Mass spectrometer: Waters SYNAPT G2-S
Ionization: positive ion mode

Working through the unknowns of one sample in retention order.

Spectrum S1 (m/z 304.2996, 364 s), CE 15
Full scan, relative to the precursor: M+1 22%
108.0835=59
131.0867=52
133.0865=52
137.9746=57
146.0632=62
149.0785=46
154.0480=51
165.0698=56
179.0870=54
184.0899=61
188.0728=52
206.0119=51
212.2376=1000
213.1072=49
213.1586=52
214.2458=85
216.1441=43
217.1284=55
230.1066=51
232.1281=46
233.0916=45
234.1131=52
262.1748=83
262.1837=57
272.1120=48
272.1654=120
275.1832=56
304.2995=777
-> [M]+ of C21H38N; a weak lead is Benzododecinium, CCCCCCCCCCCC[N+](C)(C)Cc1ccccc1 or something close to it. Class: Benzene and substituted derivatives. Estimated probability 0.56.
Chance of each structure for C21H38N [M]+: Benzododecinium, CCCCCCCCCCCC[N+](C)(C)Cc1ccccc1: 0.56 | not listed: 0.44
Peak assignments: 304.2995 precursor | 212.2376 C14H30N+ | 131.0867 C10H11+

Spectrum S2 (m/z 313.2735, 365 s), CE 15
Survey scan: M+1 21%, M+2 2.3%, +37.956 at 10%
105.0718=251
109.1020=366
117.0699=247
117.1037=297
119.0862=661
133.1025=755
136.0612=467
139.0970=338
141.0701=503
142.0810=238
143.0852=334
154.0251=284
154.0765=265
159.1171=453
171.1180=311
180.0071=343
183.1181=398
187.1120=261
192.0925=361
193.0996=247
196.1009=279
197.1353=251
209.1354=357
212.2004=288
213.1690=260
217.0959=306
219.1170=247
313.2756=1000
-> Tentative composition C19H37O3+. Possibly formed in the source. Some main peaks are unassigned, so the spectrum may be mixed.

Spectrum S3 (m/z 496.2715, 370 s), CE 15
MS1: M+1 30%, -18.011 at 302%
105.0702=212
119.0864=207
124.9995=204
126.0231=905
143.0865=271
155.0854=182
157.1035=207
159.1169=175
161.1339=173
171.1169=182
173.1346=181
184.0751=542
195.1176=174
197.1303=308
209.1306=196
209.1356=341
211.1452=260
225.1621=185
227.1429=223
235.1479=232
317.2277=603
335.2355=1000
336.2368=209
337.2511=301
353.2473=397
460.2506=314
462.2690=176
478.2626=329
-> Neutral losses: H2O to 478.2626. Fragments with one fitting formula: 171.1169 C13H15+, 159.1169 C12H15+, 155.0854 C12H11+, 143.0865 C11H11+, 119.0864 C9H11+, 105.0702 C8H9+.

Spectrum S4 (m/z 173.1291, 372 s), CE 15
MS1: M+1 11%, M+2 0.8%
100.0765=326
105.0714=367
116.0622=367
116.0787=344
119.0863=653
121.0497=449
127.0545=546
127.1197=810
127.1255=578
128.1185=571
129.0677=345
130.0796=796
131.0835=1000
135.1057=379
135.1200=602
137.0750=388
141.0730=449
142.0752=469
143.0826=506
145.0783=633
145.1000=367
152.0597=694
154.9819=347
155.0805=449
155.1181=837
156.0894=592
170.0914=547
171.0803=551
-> Neutral losses: H2O to 155.1181, C3H6 to 131.0835, CH2O2 to 127.1255. Fragments with one fitting formula: 155.1181 C8H15N2O+, 128.1185 C6H14N3+, 100.0765 C5H10NO+.

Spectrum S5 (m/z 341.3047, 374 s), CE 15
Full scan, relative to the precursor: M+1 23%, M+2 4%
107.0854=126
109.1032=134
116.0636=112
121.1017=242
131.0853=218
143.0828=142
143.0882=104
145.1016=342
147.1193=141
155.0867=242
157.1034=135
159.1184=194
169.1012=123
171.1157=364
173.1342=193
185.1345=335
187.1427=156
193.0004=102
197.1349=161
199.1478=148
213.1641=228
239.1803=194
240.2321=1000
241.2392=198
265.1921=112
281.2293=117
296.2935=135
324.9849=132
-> Fragments with one fitting formula: 131.0853 C10H11+, 121.1017 C9H13+, 107.0854 C8H11+.

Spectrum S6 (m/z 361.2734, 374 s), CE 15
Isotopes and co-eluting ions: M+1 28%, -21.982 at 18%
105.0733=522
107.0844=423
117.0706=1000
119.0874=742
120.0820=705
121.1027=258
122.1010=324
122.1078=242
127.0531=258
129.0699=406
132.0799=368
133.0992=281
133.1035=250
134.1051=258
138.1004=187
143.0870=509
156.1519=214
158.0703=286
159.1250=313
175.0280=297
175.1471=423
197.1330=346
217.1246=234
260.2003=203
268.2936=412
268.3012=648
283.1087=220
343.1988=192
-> Fragments with one fitting formula: 129.0699 C10H9+, 117.0706 C9H9+.

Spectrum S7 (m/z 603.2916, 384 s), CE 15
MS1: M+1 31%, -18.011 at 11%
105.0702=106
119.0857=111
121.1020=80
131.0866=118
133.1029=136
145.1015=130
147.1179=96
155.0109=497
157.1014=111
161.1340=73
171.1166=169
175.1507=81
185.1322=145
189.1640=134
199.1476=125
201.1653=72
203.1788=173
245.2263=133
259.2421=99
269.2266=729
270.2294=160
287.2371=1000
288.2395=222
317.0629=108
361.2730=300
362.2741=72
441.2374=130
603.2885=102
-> Tentative composition C29H48O11P+. Estimated probability 0.73.
Peak assignments: 603.2885 precursor | 361.2730 C23H37O3+ | 317.0629 C9H18O10P+ | 287.2371 C20H31O+ | 269.2266 C20H29+ | 259.2421 C19H31+ | 245.2263 C18H29+ | 201.1653 C15H21+ | 189.1640 C14H21+ | 185.1322 C14H17+ | 171.1166 C13H15+ | 157.1014 C12H13+ | 155.0109 C3H8O5P+ | 147.1179 C11H15+ | 145.1015 C11H13+ | 131.0866 C10H11+ | 121.1020 C9H13+ | 119.0857 C9H11+ | 105.0702 C8H9+

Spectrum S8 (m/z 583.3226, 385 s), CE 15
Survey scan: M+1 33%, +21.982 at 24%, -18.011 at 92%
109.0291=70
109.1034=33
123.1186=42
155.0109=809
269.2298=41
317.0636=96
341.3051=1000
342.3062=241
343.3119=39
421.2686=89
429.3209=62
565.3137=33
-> A weak lead: LPI 18:0, C27H53O12P, [M+H-H2O]+. Estimated probability 0.63.
Peak assignments: 429.3209 C24H45O6+ | 341.3051 C21H41O3+ | 317.0636 C9H18O10P+ | 155.0109 C3H8O5P+ | 109.0291 C6H5O2+

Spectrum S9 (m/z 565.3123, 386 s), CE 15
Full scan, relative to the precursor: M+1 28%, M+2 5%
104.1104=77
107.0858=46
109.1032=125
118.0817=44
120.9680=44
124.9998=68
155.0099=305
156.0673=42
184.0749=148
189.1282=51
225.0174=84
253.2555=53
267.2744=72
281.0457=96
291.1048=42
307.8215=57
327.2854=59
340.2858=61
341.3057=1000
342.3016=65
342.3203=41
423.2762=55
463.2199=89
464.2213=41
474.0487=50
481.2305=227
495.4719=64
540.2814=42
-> Probably LPI 18:0, C27H53O12P, as [M+H-2H2O]+. This ion alone may not settle the call. Estimated probability 0.75.
Peak assignments: 423.2762 C24H39O6+ | 341.3057 C21H41O3+ | 225.0174 C6H10O7P+ | 189.1282 C13H17O+ | 155.0099 C3H8O5P+ | 124.9998 C2H6O4P+ | 120.9680 C2H2O4P+ | 107.0858 C8H11+

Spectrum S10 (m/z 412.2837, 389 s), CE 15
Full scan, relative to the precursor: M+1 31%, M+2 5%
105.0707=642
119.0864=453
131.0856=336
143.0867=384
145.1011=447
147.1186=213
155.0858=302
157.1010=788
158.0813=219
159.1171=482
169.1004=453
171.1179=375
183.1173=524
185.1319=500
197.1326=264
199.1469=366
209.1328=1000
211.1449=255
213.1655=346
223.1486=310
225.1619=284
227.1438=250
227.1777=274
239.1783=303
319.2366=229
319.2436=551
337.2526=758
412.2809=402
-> Likely formula C26H41NO5 ([M+H-2H2O]+, ion C26H38NO3+). Estimated probability 0.74.
Peak assignments: 412.2809 precursor | 337.2526 C24H33O+ | 319.2436 C24H31+ | 227.1438 C16H19O+ | 223.1486 C17H19+ | 209.1328 C16H17+ | 197.1326 C15H17+ | 183.1173 C14H15+ | 171.1179 C13H15+ | 159.1171 C12H15+ | 158.0813 C7H12NO3+ | 157.1010 C12H13+ | 155.0858 C12H11+ | 145.1011 C11H13+ | 143.0867 C11H11+ | 131.0856 C10H11+ | 119.0864 C9H11+ | 105.0707 C8H9+

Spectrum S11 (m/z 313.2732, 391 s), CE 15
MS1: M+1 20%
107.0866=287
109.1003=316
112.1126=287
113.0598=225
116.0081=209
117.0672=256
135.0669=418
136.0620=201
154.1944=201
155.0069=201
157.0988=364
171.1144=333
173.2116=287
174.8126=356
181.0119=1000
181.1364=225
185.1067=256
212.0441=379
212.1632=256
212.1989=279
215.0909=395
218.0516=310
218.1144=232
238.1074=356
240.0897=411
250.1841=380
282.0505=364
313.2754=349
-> Tentative composition C19H37O3+. Some main peaks are unassigned, so the spectrum may be mixed.

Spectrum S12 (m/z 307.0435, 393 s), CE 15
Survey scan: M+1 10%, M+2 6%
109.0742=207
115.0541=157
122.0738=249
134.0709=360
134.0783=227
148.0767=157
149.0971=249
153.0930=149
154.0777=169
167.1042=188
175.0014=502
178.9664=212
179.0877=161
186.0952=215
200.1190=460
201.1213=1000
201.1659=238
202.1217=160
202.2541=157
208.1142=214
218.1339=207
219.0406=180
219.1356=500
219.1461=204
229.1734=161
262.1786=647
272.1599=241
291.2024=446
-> Neutral losses: C5H8O4 to 175.0014. Fragments with one fitting formula: 115.0541 C9H7+.

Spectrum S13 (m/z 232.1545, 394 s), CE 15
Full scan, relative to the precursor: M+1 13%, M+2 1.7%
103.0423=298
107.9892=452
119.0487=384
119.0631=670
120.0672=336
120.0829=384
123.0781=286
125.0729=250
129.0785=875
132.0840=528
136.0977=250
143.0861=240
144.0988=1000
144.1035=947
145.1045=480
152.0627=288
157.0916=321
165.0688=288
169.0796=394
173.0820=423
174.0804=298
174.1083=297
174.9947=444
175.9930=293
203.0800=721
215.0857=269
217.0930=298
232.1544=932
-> Tentative composition C11H22NO4+. A better scan would help confirm this. Some main peaks are unassigned, so the spectrum may be mixed.

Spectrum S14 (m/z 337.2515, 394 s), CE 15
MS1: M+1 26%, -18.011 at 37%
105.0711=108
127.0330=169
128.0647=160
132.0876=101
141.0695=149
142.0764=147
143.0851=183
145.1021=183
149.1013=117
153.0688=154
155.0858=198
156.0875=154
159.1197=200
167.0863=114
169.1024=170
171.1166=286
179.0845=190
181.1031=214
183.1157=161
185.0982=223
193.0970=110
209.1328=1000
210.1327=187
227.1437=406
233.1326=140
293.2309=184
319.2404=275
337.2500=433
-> Tentative composition C24H33O+. Possibly formed in the source.

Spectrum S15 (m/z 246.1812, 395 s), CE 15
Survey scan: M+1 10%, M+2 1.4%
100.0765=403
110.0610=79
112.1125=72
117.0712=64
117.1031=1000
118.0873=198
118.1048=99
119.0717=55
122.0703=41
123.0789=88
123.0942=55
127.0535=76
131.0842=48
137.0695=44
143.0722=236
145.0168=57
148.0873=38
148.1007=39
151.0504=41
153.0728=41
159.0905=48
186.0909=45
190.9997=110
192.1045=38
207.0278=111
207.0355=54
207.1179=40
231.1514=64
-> Fragments with one fitting formula: 118.0873 C5H12NO2+, 117.1031 C5H13N2O+, 112.1125 C7H14N+, 100.0765 C5H10NO+. Tentative formulas, best first: C11H24N3O3+ (score 0.10, explains 43%).

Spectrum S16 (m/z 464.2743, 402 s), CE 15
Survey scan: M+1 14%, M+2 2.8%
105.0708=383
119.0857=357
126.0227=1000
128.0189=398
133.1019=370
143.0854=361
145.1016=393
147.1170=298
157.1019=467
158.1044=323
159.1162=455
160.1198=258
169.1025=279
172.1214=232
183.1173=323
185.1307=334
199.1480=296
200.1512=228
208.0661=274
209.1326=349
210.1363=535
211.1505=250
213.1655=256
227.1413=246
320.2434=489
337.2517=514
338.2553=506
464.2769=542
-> Tentative composition C26H40NO4S+. What was isolated is the M+2 isotope of that ion.

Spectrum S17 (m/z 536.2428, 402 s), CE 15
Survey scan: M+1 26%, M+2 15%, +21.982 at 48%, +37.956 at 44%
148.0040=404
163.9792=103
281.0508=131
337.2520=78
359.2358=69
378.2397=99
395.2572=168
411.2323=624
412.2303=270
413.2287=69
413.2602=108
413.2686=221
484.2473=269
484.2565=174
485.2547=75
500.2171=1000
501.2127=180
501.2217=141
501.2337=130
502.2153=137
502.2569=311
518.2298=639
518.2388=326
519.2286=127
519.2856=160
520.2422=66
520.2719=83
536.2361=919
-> Neutral losses: H2S to 502.2569.

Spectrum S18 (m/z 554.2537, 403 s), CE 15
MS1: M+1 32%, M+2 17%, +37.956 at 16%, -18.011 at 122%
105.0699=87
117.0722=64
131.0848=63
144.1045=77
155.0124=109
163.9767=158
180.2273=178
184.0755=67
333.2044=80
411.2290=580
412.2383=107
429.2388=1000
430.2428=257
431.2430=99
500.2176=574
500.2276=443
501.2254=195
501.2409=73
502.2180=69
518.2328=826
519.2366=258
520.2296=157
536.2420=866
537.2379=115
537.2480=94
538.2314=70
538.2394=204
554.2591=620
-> Fragments with one fitting formula: 105.0699 C8H9+.

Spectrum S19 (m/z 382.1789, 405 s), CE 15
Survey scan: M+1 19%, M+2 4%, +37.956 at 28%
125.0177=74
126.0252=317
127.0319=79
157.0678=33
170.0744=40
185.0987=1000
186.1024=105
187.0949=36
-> Tentative formulas, best first: C18H28N3O4S+ (score 0.70, explains 87%). Top candidate: [M+H]+ of C18H27N3O4S. Assuming C18H28N3O4S+: peaks explained: 170.0744 C7H12N3S+, 127.0319 C5H7N2S+, 125.0177 C5H5N2S+.
